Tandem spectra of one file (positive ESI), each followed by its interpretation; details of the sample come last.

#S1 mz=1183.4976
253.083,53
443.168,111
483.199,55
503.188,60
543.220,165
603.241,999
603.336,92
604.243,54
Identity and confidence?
Ion formula C58H80NaO24+; adduct and structure open. This ion alone may not settle the call. Much of the strong signal is not assigned to this ion. Observed at 2.6 min.

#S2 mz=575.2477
83.048,43 "C5H7O+"
143.085,48 "C11H11+"
147.080,55 "C10H11O+"
161.096,43 "C11H13O+"
171.080,172 "C12H11O+"
185.096,37
189.090,103 "C12H13O2+"
205.086,33
213.090,120 "C14H13O2+"
225.088,63
231.101,187 "C14H15O3+"
253.083,361
273.150,32
285.109,33
295.094,98
313.104,322
327.157,44 "C20H23O4+"
353.136,97 "C21H21O5+"
355.152,880 "C21H23O5+"
355.221,34
356.155,45
397.163,316 "C23H25O6+"
413.157,151 "C23H25O7+"
415.173,999 "C23H27O7+"
416.176,43
455.204,199 "C26H31O7+"
475.194,91 "C25H31O9+"
515.225,717 "C28H35O9+ (loss of C2H4O2)"
516.225,34
575.247,151 "C30H39O11+ precursor"
Identity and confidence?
Tentative composition C30H39O11+. This scan alone may not settle the call. (p = 0.73). Observed at 2.7 min.

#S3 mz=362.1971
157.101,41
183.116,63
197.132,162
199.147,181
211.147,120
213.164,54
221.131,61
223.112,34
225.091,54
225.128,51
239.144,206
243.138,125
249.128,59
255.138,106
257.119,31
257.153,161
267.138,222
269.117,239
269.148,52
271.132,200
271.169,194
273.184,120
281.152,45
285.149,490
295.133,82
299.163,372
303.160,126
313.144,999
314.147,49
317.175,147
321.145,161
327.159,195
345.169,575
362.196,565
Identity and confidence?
Probably not a sample metabolite as such: calcium adduct ion, CaC16H34O6+. (p = 0.81). Observed at 2.6 min.

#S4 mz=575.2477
143.086,35
147.080,48 "C10H11O+"
171.080,193 "C12H11O+"
185.095,59 "C13H13O+"
189.091,113 "C12H13O2+"
213.093,76
221.078,31
225.087,46
231.101,185 "C14H15O3+"
253.083,347
295.093,56
313.103,274
327.157,89 "C20H23O4+"
353.134,43
355.151,843
356.155,33
397.162,302 "C23H25O6+"
413.155,167
415.172,999 "C23H27O7+"
416.176,43
455.204,260 "C26H31O7+"
475.194,80 "C25H31O9+"
515.225,722 "C28H35O9+ (loss of C2H4O2)"
516.225,35
575.246,151 "C30H39O11+ precursor"
Identity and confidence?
Tentative composition C30H39O11+. This scan alone may not settle the call. (p = 0.73). Observed at 2.7 min.

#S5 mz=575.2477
253.084,29 "C16H13O3+"
313.105,14 "C18H17O5+"
355.152,69 "C21H23O5+"
397.162,17 "C23H25O6+"
413.157,24 "C23H25O7+"
415.172,102 "C23H27O7+"
455.204,52 "C26H31O7+"
475.194,24 "C25H31O9+"
515.226,308 "C28H35O9+ (loss of C2H4O2)"
516.228,15
575.246,999 "C30H39O11+ precursor"
Best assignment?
Tentative composition C30H39O11+. This scan alone may not settle the call. (p = 0.73). Observed at 2.7 min.

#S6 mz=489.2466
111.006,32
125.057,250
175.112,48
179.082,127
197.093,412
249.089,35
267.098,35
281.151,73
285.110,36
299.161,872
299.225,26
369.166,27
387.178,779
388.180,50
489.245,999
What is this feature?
Formula candidates: C25H38NaO8+, score 0.11. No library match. Observed at 2.7 min.

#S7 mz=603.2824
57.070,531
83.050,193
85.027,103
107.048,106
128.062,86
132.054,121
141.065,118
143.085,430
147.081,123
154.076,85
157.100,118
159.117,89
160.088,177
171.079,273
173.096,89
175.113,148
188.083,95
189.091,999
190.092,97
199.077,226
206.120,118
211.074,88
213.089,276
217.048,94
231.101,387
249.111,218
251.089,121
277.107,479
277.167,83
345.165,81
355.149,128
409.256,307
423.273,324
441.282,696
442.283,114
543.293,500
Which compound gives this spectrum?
By mass alone: 159.117 C12H15+, 157.100 C12H13+, 143.085 C11H11+, 141.065 C6H9N2O2+, 57.070 C4H9+. No formula scored well. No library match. Observed at 2.7 min.

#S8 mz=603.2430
43.018,272 "C2H3O+"
55.054,286 "C4H7+"
57.070,385 "C4H9+"
83.049,576 "C5H7O+"
125.058,74
128.061,82
143.085,445 "C11H11+"
145.101,72 "C11H13+"
147.080,153 "C10H11O+"
160.088,204 "C11H12O+•"
161.096,346 "C11H13O+"
170.072,96
171.080,322 "C12H11O+"
173.095,91 "C12H13O+"
185.096,178 "C13H13O+"
188.084,89
189.091,999 "C12H13O2+"
197.096,66 "C14H13O+"
205.086,126 "C12H13O3+"
213.090,321 "C14H13O2+"
215.106,151 "C14H15O2+"
217.088,68
225.089,120 "C13H14NaO2+"
231.101,514 "C14H15O3+"
233.080,73 "C13H13O4+"
237.088,112 "C14H14NaO2+"
241.086,109 "C15H13O3+"
249.110,79
251.093,73
253.083,294 "C14H14NaO3+"
259.097,87 "C15H15O4+"
277.106,136 "C15H17O5+"
295.129,63 "C17H20NaO3+"
355.151,123
409.255,94
441.279,111
Identity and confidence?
Ion C29H40NaO12+, likely [M+Na]+ of C29H40O12; structure open. This scan alone may not settle the call. (p = 0.92). Observed at 2.6 min.

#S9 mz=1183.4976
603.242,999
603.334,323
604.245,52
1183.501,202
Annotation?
Ion formula C58H80NaO24+; adduct and structure open. This ion alone may not settle the call. Much of the strong signal is not assigned to this ion. Observed at 2.7 min.

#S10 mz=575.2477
43.017,410 "C2H3O+"
55.053,144 "C4H7+"
57.070,602 "C4H9+"
83.049,102 "C5H7O+"
85.064,75 "C5H9O+"
125.060,50 "C7H9O2+"
127.074,50 "C7H11O2+"
133.100,138 "C10H13+"
143.085,667 "C11H11+"
147.080,429 "C10H11O+"
157.063,46
157.100,124 "C12H13+"
159.080,85 "C11H11O+"
160.088,71
161.095,556 "C11H13O+"
167.084,62 "C13H11+"
171.080,999 "C12H11O+"
175.111,95 "C12H15O+"
185.095,242 "C13H13O+"
188.082,117 "C12H12O2+•"
189.091,982 "C12H13O2+"
203.106,208 "C13H15O2+"
205.085,164 "C12H13O3+"
207.100,52 "C12H15O3+"
209.058,172
210.064,150
213.090,373 "C14H13O2+"
225.088,69
227.067,57
231.101,463 "C14H15O3+"
252.076,180
253.082,329
311.126,322 "C19H19O4+"
313.103,121
353.134,51
355.150,142
Which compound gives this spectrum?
Tentative composition C30H39O11+. (p = 0.74). Observed at 2.7 min.

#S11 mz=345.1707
197.132,54 "C15H17+"
199.147,77 "C15H19+"
211.147,60 "C16H19+"
221.132,50 "C17H17+"
239.143,171 "C17H19O+"
243.138,42 "C16H19O2+"
257.154,90 "C17H21O2+ (loss of C3H4O3)"
267.138,114 "C18H19O2+ (loss of C2H6O3)"
269.117,114 "C17H17O3+ (loss of C3H8O2)"
271.132,91 "C17H19O3+ (loss of C3H6O2)"
271.169,95 "C18H23O2+ (loss of C2H2O3)"
285.148,247 "C18H21O3+ (loss of C2H4O2)"
295.132,44 "C19H19O3+ (loss of CH6O2)"
299.164,184 "C19H23O3+ (loss of CH2O2)"
313.144,999 "C19H21O4+ (loss of CH4O)"
313.230,35
314.147,41
327.159,59 "C20H23O4+ (loss of H2O)"
345.169,304 "C20H25O5+ precursor"
Annotation?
Ion C20H25O5+, likely [M+H]+ of C20H24O5; structure open. (p = 0.73). Observed at 2.6 min.

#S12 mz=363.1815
43.017,43 "C2H3O+"
137.132,37
145.101,264 "C11H13+"
155.086,56 "C12H11+"
171.080,205 "C12H11O+"
172.088,193 "C12H12O+•"
173.096,339 "C12H13O+"
183.079,51 "C13H11O+"
201.091,999 "C13H13O2+"
215.106,169 "C14H15O2+"
233.117,63 "C14H17O3+"
235.096,87 "C13H15O4+"
243.102,318 "C15H15O3+"
261.112,60 "C15H17O4+"
274.157,37
363.180,49 "C20H27O6+ precursor"
Annotation?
Ion C20H27O6+, likely [M+H]+ of C20H26O6; structure open. (p = 0.71). Observed at 2.8 min.

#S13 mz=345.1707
81.070,104 "C6H9+"
119.085,114 "C9H11+"
143.086,66
155.085,46 "C12H11+"
157.101,100 "C12H13+"
159.081,62 "C11H11O+"
169.101,190 "C13H13+"
171.116,120 "C13H15+"
183.117,81 "C14H15+"
185.096,62 "C13H13O+"
195.117,94 "C15H15+"
197.096,133 "C14H13O+"
197.133,374 "C15H17+"
199.148,196 "C15H19+"
211.112,54 "C15H15O+"
211.148,460 "C16H19+"
221.132,144 "C17H17+"
223.148,43 "C17H19+"
224.120,44
225.091,107 "C15H13O2+"
225.127,129 "C16H17O+"
239.143,511 "C17H19O+"
241.159,60 "C17H21O+"
243.101,106 "C15H15O3+"
243.136,87
249.127,65 "C18H17O+ (loss of C2H8O4)"
257.154,88 "C17H21O2+ (loss of C3H4O3)"
267.138,347 "C18H19O2+ (loss of C2H6O3)"
269.117,201 "C17H17O3+ (loss of C3H8O2)"
271.096,72 "C16H15O4+ (loss of C4H10O)"
271.132,123 "C17H19O3+ (loss of C3H6O2)"
271.168,46 "C18H23O2+ (loss of C2H2O3)"
285.149,391 "C18H21O3+ (loss of C2H4O2)"
295.133,63 "C19H19O3+ (loss of CH6O2)"
313.143,999 "C19H21O4+ (loss of CH4O)"
314.146,57
What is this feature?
Ion C20H25O5+, likely [M+H]+ of C20H24O5; structure open. (p = 0.70). Observed at 2.6 min.

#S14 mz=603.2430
43.017,383 "C2H3O+"
55.054,238 "C4H7+"
57.070,511 "C4H9+"
83.049,633 "C5H7O+"
125.059,86 "C7H9O2+"
143.085,517 "C11H11+"
147.080,90 "C10H11O+"
157.065,104 "C11H9O+"
160.087,97
161.096,439 "C11H13O+"
169.101,82 "C13H13+"
171.080,415 "C12H11O+"
185.096,249 "C13H13O+"
187.111,89 "C13H15O+"
188.082,120 "C12H12O2+•"
189.091,999 "C12H13O2+"
193.062,84 "C12H10NaO+"
197.096,119 "C14H13O+"
203.106,114 "C13H15O2+"
205.085,92 "C12H13O3+"
210.064,108 "C12H11NaO2+•"
213.090,484 "C14H13O2+"
215.106,230 "C14H15O2+"
224.080,102 "C13H13NaO2+•"
225.087,82 "C13H14NaO2+"
231.102,455 "C14H15O3+"
237.089,145 "C14H14NaO2+"
249.110,84 "C12H18NaO4+"
251.090,127 "C13H15O5+"
253.083,224 "C14H14NaO3+"
259.095,128
277.107,139 "C15H17O5+"
295.129,113 "C17H20NaO3+"
297.109,86 "C16H18NaO4+"
355.152,108
409.257,241
Best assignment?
Ion C29H40NaO12+, likely [M+Na]+ of C29H40O12; structure open. This scan alone may not settle the call. (p = 0.92). Observed at 2.6 min.

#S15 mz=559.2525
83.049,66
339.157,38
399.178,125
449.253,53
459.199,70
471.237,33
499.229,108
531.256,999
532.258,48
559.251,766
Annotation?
Precursor loses CO to 531.256, C2H4O2 to 499.229. By mass alone: 83.049 C5H7O+. Formula candidates: C28H40NaO10+, score 0.13. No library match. Observed at 2.7 min.

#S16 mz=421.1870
43.017,999 "C2H3O+"
57.069,472 "C4H9+"
117.069,76 "C9H9+"
119.086,104 "C9H11+"
125.059,172 "C7H9O2+"
127.054,74 "C10H7+"
128.062,389 "C10H8+•"
129.069,142 "C10H9+"
141.069,117 "C11H9+"
143.085,527 "C11H11+"
145.064,212 "C10H9O+"
146.072,72
147.080,297 "C10H11O+"
153.070,117 "C12H9+"
155.085,67 "C12H11+"
157.064,92 "C11H9O+"
157.101,81 "C12H13+"
159.080,101 "C11H11O+"
160.088,398 "C11H12O+•"
161.096,476 "C11H13O+"
162.067,69
169.064,89 "C12H9O+"
171.080,330 "C12H11O+"
172.088,145 "C12H12O+•"
174.066,85
185.096,84 "C13H13O+"
187.075,139 "C12H11O2+"
188.082,83
189.090,464 "C12H13O2+"
199.075,133 "C13H11O2+"
203.106,76 "C13H15O2+"
205.086,166 "C12H13O3+"
206.093,66
213.090,116 "C14H13O2+"
217.086,67 "C13H13O3+"
251.091,197 "C13H15O5+"
What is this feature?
Ion C22H29O8+, likely [M+H]+ of C22H28O8; structure open. This scan alone may not settle the call. (p = 0.88). Observed at 2.6 min.

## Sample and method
Species: Thapsia garganica
Preparation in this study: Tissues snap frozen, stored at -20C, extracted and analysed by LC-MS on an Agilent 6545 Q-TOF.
Project: Thapsia Chemical Defense
Keywords: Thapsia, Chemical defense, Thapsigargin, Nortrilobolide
